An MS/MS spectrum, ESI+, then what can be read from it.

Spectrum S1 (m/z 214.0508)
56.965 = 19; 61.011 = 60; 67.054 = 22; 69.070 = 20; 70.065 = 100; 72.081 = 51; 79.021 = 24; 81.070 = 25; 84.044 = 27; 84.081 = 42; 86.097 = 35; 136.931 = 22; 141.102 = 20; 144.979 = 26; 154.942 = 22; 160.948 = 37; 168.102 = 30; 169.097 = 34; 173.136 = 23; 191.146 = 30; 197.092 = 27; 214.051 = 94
Likely N-acetyl-dl-methionine, CSCCC(NC(C)=O)C(=O)O (C7H13NO3S, [M+Na]+). Class: Carboxylic acids and derivatives. This ion alone may not settle the call. Confidence 0.80. Eluted at 1.1 min.

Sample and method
Organism or sample type: Mus musculus
MS platform: Q Exactive
Material: small intestine tissue
Health: healthy
Method: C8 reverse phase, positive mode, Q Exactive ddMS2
Time: 89 days post infection
Treatment: uninfected control
Distance from anus: 10 cm
Setting: ileum
Study: Mice GIMap Small-Intestine Positive
